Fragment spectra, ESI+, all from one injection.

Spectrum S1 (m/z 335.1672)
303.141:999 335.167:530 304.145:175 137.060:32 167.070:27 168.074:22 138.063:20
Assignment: Formula candidates: C19H27O3S+ (61% of fragment height). Precursor loses CH4O to 303.141. Retention time: 1.8 min.

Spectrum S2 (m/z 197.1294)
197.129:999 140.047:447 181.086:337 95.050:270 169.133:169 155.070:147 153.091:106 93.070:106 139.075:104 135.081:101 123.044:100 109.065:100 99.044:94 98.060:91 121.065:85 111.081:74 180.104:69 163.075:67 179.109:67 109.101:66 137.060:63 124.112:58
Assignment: Tentative composition C10H17N2O2+. Retention time: 1.6 min.

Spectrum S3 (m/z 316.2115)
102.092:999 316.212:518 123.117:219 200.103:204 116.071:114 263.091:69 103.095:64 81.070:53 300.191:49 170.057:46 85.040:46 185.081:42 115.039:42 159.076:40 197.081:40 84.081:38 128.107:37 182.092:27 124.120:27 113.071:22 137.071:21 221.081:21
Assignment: Ion C16H30NO5+, likely [M+H]+ of C16H29NO5; structure open. Retention time: 1.7 min.
Chance of each structure for C16H29NO5 [M+H]+: 13% COC(=O)CCC(=O)OCCN1C(C)(C)CC(O)CC1(C)C; 87% other

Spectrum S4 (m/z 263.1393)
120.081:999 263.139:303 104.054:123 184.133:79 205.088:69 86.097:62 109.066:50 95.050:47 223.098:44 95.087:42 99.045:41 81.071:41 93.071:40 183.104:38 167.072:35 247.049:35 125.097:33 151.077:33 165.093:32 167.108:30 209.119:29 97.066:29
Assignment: Tentative composition C14H19N2O3+. Likely class: Carboxylic acids and derivatives. Retention time: 1.4 min.

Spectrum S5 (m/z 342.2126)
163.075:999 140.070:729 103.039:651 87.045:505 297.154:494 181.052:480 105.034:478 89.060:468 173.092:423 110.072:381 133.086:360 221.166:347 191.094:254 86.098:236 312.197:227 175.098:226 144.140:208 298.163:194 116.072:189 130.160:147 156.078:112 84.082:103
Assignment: Ion formula C14H32NO8+; adduct and structure open. This scan alone may not settle the call. Retention time: 1.5 min.

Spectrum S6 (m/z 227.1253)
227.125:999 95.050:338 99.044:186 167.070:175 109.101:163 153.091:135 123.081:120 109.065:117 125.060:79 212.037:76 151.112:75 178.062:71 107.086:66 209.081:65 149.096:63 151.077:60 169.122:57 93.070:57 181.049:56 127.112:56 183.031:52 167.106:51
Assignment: Fragments with one fitting formula: 127.112 C8H15O+. Retention time: 1.8 min.

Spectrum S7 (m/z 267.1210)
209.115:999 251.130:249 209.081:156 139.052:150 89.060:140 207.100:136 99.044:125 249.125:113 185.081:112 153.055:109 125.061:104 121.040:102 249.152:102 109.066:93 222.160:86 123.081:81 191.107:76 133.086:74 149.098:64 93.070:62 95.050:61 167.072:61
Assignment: Precursor loses C2H4O2 to 207.100. Fragments with one fitting formula: 133.086 C6H13O3+, 99.044 C5H7O2+, 95.050 C6H7O+, 93.070 C7H9+, 89.060 C4H9O2+. Retention time: 1.7 min.

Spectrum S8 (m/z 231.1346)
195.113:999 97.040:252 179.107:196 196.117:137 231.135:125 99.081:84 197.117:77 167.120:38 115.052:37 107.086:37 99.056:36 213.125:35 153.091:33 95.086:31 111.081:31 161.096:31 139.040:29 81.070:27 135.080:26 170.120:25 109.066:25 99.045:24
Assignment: Formula candidates: C10H19N2O4+ (57% of fragment height). Top candidate: [M+H]+ of C10H18N2O4. Precursor loses 2 H2O to 195.113. Fragments with one fitting formula: 99.081 C6H11O+, 97.040 C4H5N2O+. Retention time: 1.6 min.

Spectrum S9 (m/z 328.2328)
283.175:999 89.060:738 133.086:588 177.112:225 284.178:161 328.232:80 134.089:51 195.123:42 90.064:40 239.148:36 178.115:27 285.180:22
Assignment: Tentatively CCOCCOCCOCCOCCOCCOCCO (C14H30O7, [M+NH4]+). Likely class: Organooxygen compounds. Retention time: 1.5 min.
Chance of each structure for C14H30O7 [M+NH4]+: 62% CCOCCOCCOCCOCCOCCOCCO; 38% other

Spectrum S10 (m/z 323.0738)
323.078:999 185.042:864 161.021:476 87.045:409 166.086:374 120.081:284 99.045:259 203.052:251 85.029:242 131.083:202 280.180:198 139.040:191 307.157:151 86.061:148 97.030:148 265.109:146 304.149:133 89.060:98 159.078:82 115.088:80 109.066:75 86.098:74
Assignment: Precursor loses C6H10O5 to 161.021. Fragments with one fitting formula: 120.081 C8H10N+, 99.045 C5H7O2+, 89.060 C4H9O2+, 87.045 C4H7O2+, 85.029 C4H5O2+. Possible markers: 120.081 (phenylalanine immonium). Retention time: 1.5 min.

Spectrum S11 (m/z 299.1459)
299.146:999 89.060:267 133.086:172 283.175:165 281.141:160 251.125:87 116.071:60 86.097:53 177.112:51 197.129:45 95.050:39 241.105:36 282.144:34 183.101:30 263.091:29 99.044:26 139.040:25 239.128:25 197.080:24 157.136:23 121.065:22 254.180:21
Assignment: Fragments with one fitting formula: 133.086 C6H13O3+, 121.065 C8H9O+, 116.071 C5H10NO2+, 99.044 C5H7O2+, 95.050 C6H7O+, 89.060 C4H9O2+, 86.097 C5H12N+. Possible markers: 133.086 (polyethylene glycol unit), 89.060 (polyethylene glycol unit), 86.097 (leucine or isoleucine immonium). Retention time: 1.7 min.

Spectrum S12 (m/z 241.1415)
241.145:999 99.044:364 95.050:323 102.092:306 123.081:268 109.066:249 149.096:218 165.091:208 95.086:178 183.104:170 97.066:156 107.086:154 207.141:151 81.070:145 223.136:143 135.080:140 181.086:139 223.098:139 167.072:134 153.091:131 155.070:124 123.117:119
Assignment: Fragments with one fitting formula: 102.092 C5H12NO+. Retention time: 1.5 min.

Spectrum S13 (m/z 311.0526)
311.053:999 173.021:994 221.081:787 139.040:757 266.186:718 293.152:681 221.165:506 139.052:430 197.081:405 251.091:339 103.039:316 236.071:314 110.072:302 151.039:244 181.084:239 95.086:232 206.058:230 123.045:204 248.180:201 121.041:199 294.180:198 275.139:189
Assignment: Ion formula C15H12NaO6+; adduct and structure open. This ion alone may not settle the call. Retention time: 1.7 min.

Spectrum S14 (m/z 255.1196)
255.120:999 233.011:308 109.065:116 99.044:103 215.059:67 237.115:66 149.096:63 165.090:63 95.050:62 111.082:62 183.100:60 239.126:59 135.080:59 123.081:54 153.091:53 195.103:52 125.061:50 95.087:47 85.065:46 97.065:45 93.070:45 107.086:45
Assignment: Tentative composition C11H20NaO5+. This ion alone may not settle the call. Retention time: 1.8 min.

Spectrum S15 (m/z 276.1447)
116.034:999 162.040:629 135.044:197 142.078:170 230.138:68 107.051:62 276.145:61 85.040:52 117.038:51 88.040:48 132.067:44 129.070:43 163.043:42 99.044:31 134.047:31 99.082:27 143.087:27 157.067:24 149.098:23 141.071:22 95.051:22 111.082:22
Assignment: Tentative composition C12H22NO6+. Retention time: 1.6 min.

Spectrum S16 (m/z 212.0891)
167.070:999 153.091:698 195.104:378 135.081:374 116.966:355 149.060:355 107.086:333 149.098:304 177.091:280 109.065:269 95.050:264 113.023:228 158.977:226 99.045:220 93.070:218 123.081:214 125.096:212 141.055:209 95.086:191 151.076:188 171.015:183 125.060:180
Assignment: Fragments with one fitting formula: 99.045 C5H7O2+. Retention time: 1.6 min.

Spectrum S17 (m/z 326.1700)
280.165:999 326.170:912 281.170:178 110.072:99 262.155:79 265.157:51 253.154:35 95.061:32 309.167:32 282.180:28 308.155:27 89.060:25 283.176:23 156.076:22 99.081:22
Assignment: Ion C15H24N3O5+, likely [M+H]+ of C15H23N3O5; structure open. Likely class: Carboxylic acids and derivatives. Retention time: 1.7 min.
Chance of each structure for C15H23N3O5 [M+H]+: 20% O=C(O)CCCCCCCC(=O)NC(Cc1cnc[nH]1)C(=O)O (in silico); 80% other

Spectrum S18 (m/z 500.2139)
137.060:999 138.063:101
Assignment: Tentatively COc1cc(C(CO)C(O)c2ccc(OC3OC(CO)C(O)C(O)C3O)c(OC)c2)ccc1O or a related isomer (C23H30O11, [M+NH4]+). Retention time: 1.7 min.
Chance of each structure for C23H30O11 [M+NH4]+: 12% Hovetrichoside A, COc1cc(C(CO)C(OC2OC(CO)C(O)C(O)C2O)c2ccc(O)c(OC)c2)ccc1O; 11% COc1cc(C(CO)C(O)c2ccc(OC3OC(CO)C(O)C(O)C3O)c(OC)c2)ccc1O; 77% other

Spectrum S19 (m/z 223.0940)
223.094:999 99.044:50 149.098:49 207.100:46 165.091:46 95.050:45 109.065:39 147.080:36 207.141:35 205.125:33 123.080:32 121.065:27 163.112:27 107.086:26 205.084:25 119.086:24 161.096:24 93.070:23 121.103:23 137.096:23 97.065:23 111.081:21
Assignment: Ion C10H16NaO4+, likely [M+Na]+ of C10H16O4; structure open. Retention time: 1.7 min.

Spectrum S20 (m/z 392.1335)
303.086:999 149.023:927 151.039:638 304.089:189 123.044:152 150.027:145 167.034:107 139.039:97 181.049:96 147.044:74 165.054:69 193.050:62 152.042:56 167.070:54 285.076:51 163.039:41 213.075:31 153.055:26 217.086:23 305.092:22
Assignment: Ion C19H22NO8+, likely [M+NH4]+ of C19H18O8; structure open. Retention time: 1.6 min.

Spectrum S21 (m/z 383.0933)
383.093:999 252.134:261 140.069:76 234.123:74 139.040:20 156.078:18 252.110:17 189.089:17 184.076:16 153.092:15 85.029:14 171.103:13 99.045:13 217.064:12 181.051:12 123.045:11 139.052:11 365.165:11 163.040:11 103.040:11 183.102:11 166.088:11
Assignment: Tentative composition C15H20NaO10+. This scan alone may not settle the call. Retention time: 1.6 min.

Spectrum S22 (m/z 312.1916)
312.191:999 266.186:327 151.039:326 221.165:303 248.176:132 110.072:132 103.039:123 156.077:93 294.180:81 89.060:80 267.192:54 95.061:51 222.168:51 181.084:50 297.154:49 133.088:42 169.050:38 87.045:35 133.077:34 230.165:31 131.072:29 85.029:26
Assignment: Ion C15H26N3O4+, likely [M+H]+ of C15H25N3O4; structure open. Likely class: Carboxylic acids and derivatives. Retention time: 1.6 min.

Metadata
Listed for the study as a whole: Homo sapiens, environmental samples
Instrument: Orbitrap (Q-Exactive)
Preparation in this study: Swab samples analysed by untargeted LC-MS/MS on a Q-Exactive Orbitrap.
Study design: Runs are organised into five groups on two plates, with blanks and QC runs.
Material: swab
